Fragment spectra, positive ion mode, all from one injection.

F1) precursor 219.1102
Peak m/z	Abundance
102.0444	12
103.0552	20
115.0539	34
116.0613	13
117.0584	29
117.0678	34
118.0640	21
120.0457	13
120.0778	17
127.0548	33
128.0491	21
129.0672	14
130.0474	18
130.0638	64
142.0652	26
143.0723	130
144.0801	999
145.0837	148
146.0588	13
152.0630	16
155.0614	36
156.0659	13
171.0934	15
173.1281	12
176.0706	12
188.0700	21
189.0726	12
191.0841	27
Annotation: Tentative composition C12H15N2O2+. A better scan would help confirm this. Eluted at 2.7 min.
Annotated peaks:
- 130.0638 C9H8N+ (loss of C3H7NO2)
- 144.0801 C10H10N+ (loss of C2H5NO2)

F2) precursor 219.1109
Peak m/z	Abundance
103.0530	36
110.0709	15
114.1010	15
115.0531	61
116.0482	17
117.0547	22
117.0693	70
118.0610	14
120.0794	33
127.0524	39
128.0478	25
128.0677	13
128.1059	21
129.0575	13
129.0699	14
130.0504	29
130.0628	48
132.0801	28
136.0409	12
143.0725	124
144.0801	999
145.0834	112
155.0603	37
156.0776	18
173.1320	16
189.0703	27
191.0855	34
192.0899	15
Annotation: Tentative composition C12H15N2O2+. A better scan would help confirm this. Eluted at 2.7 min.
Annotated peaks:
- 115.0531 C9H7+
- 117.0693 C9H9+
- 130.0628 C9H8N+ (loss of C3H7NO2)
- 144.0801 C10H10N+ (loss of C2H5NO2)

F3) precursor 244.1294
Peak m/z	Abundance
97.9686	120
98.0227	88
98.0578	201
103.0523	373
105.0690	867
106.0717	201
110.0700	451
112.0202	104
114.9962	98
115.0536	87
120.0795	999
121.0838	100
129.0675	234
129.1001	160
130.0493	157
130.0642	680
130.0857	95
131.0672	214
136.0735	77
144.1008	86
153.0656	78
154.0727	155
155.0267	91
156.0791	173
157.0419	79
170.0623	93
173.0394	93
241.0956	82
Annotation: Formula: undetermined. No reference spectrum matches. Eluted at 2.5 min.

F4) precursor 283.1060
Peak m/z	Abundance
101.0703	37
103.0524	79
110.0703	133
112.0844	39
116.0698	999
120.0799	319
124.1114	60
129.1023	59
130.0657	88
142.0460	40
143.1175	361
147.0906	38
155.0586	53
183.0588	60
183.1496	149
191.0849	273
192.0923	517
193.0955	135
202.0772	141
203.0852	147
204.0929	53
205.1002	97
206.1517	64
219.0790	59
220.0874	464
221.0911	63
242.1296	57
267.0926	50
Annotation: Tentative composition C14H16N2NaO3+. This ion alone may not settle the call. Eluted at 2.4 min.

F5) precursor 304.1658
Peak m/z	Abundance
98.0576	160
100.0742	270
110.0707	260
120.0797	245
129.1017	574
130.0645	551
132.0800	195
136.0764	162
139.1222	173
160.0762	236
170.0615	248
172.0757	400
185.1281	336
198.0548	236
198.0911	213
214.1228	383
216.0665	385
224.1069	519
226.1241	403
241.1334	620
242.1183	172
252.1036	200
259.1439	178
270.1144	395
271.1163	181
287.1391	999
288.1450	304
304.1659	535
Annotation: Reads as calcium adduct ion (CaC15H29O2Na+). Eluted at 2.3 min.

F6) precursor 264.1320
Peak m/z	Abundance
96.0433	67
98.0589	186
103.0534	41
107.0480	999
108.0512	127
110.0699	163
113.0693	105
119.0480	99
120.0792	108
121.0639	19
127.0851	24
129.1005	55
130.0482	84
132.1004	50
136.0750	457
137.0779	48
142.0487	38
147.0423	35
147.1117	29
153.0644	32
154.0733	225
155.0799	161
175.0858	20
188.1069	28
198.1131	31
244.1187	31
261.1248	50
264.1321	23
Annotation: Ranked ion formulas (unconfirmed): C13H18N3O3+, score 0.62. If right, neutral C13H17N3O3, [M+H]+. If C13H18N3O3+: peaks explained: 155.0799 C7H11N2O2+, 136.0750 C8H10NO+, 132.1004 C6H14NO2+, 130.0482 C5H8NO3+, 129.1005 C6H13N2O+, 119.0480 C8H7O+, 113.0693 C5H9N2O+, 110.0699 C5H8N3+, 107.0480 C7H7O+, 103.0534 C8H7+, 98.0589 C5H8NO+, 96.0433 C5H6NO+. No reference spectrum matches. Eluted at 1.7 min.

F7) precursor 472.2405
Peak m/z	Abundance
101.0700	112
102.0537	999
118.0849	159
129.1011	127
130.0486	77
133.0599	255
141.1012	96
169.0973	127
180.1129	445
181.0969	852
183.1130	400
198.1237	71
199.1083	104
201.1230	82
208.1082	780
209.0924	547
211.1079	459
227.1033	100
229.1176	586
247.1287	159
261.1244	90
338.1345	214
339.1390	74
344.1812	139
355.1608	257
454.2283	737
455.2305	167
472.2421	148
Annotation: Tentative composition C20H34N5O8+. A better scan would help confirm this. Eluted at 2.0 min.
Annotated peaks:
- 101.0700 C4H9N2O+
- 102.0537 C4H8NO2+
- 118.0849 C5H12NO2+
- 129.1011 C6H13N2O+
- 130.0486 C5H8NO3+
- 133.0599 C4H9N2O3+
- 141.1012 C7H13N2O+
- 169.0973 C8H13N2O2+
- 180.1129 C9H14N3O+
- 181.0969 C9H13N2O2+
- 183.1130 C9H15N2O2+
- 198.1237 C9H16N3O2+
- 201.1230 C9H17N2O3+
- 211.1079 C10H15N2O3+
- 229.1176 C10H17N2O4+
- 338.1345 C15H20N3O6+
- 344.1812 C15H26N3O6+
- 355.1608 C15H23N4O6+
- 454.2283 C20H32N5O7+ (loss of H2O)
- 472.2421 C20H34N5O8+ (precursor)

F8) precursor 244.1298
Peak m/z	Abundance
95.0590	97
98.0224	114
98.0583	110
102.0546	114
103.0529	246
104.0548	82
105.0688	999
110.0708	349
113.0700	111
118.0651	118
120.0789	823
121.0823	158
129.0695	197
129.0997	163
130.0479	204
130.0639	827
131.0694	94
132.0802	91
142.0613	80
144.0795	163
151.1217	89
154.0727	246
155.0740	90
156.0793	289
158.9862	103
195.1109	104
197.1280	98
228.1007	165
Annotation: Fragments with one fitting formula: 102.0546 C4H8NO2+. Ranked ion formulas (unconfirmed): C15H18NO2+, score 0.37. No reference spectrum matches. Eluted at 2.5 min.

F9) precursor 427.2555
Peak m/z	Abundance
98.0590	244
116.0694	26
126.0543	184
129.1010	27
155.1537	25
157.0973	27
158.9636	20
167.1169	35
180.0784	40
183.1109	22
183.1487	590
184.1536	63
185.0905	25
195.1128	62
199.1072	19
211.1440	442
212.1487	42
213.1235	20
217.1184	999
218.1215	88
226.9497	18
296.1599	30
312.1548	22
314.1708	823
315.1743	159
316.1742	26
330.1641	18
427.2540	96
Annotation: Ion C20H35N4O6+, likely [M+H]+ of C20H34N4O6; structure open. A better scan would help confirm this. Eluted at 1.6 min.
Chance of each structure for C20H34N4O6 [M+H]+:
- CC(C)CC(N)C(=O)N1CCCC1C(=O)N1CCCC1C(=O)NC(C(=O)O)C(C)O (in silico), p=0.10
- CCC(C)C(N)C(=O)N1CCCC1C(=O)N1CCCC1C(=O)NC(C(=O)O)C(C)O (in silico), p=0.06
- not listed, p=0.84
Annotated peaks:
- 98.0590 C5H8NO+
- 126.0543 C6H8NO2+
- 180.0784 C13H10N+
- 183.1487 C10H19N2O+
- 195.1128 C10H15N2O2+
- 211.1440 C11H19N2O2+
- 217.1184 C9H17N2O4+
- 427.2540 C20H35N4O6+ (precursor)

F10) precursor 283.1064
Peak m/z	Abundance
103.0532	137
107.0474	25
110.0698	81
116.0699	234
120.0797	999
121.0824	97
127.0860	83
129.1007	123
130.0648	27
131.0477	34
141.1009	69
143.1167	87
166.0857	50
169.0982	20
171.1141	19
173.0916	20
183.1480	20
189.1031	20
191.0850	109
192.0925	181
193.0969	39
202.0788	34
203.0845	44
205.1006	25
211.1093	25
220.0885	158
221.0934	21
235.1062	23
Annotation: [M+Na]+ of C14H16N2O3; probably cyclo(tyrosyl-prolyl), O=C1NC(Cc2ccc(O)cc2)C(=O)N2CCCC12 or a near isomer. This ion alone may not settle the call. Eluted at 1.9 min.
Annotated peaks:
- 103.0532 C8H7+
- 116.0699 C5H10NO2+
- 127.0860 C6H11N2O+
- 129.1007 C6H13N2O+
- 166.0857 C9H12NO2+

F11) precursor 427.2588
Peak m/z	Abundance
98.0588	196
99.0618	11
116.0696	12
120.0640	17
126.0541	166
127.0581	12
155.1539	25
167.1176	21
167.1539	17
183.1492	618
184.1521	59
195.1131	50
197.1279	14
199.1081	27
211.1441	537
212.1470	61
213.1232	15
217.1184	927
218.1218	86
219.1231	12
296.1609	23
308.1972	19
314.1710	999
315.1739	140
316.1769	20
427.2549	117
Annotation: Ranked ion formulas (unconfirmed): C22H39N2O4S+, score 0.18. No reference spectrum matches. Eluted at 2.6 min.

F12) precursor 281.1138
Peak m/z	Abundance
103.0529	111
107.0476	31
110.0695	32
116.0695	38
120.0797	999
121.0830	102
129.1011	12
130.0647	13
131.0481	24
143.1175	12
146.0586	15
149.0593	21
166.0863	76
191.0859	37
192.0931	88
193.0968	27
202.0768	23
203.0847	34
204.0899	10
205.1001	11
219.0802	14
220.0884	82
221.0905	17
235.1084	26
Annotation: Tentatively beta-aspartyl-phenylalanine, NC(CC(=O)NC(Cc1ccccc1)C(=O)O)C(=O)O (C13H16N2O5, [M+H]+). Eluted at 2.0 min.
Chance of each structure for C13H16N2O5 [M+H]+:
- beta-aspartyl-phenylalanine, NC(CC(=O)NC(Cc1ccccc1)C(=O)O)C(=O)O, p=0.52
- Asp-Phe, NC(CC(=O)O)C(=O)NC(Cc1ccccc1)C(=O)O, p=0.06
- not listed, p=0.42
Annotated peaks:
- 103.0529 C8H7+
- 166.0863 C9H12NO2+

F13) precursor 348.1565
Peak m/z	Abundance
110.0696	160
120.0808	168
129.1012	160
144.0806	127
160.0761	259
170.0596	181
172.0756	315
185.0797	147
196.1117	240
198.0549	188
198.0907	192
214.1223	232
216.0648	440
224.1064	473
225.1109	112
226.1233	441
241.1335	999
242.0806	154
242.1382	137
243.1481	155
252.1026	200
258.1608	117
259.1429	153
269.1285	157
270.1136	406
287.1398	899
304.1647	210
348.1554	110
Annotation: Reads as calcium adduct ion (CaC11H29N2O6Na+). Eluted at 1.9 min.

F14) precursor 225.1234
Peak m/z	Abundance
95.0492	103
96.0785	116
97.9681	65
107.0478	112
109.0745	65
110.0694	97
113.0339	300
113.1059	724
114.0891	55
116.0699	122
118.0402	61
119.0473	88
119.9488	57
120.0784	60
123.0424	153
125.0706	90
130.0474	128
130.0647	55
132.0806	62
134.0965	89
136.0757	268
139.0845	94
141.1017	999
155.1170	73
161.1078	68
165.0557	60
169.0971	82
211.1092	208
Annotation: Tentative composition C11H17N2O3+. Eluted at 1.9 min.
Annotated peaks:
- 95.0492 C6H7O+
- 96.0785 C6H10N+
- 107.0478 C7H7O+
- 109.0745 C6H9N2+
- 113.0339 C4H5N2O2+
- 113.1059 C6H13N2+
- 114.0891 C6H12NO+
- 116.0699 C5H10NO2+
- 119.0473 C8H7O+
- 123.0424 C7H7O2+
- 125.0706 C6H9N2O+
- 130.0474 C5H8NO3+ (loss of C6H9N)
- 130.0647 C9H8N+ (loss of C2H9NO3)
- 132.0806 C9H10N+ (loss of C2H7NO3)
- 134.0965 C9H12N+ (loss of C2H5NO3)
- 136.0757 C8H10NO+ (loss of C3H7NO2)
- 139.0845 C7H11N2O+ (loss of C4H6O2)
- 141.1017 C7H13N2O+ (loss of C4H4O2)
- 155.1170 C8H15N2O+ (loss of C3H2O2)
- 161.1078 C10H13N2+ (loss of CH2O2 + H2O)
- 169.0971 C8H13N2O2+ (loss of C3H4O)

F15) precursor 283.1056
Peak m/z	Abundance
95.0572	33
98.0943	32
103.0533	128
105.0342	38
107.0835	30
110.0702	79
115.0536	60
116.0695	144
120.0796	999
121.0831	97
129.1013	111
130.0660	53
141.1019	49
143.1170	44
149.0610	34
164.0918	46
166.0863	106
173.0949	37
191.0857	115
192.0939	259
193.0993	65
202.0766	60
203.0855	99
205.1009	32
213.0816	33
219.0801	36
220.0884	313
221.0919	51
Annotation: [M+Na]+ of C14H16N2O3; a weak lead is cyclo(tyrosyl-prolyl), O=C1NC(Cc2ccc(O)cc2)C(=O)N2CCCC12 or something close to it. This ion alone may not settle the call. Eluted at 1.7 min.
Annotated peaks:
- 103.0533 C8H7+
- 115.0536 C9H7+
- 116.0695 C5H10NO2+
- 129.1013 C6H13N2O+
- 130.0660 C9H8N+
- 141.1019 C7H13N2O+
- 166.0863 C9H12NO2+

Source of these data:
Organism: Photorhabdus or Xenorhabdus
Instrument: impact
Preparation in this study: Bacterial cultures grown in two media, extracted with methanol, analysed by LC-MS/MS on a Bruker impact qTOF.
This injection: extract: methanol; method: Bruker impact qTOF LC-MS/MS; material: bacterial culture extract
Title: PhotoXeno Thai screen
Keywords: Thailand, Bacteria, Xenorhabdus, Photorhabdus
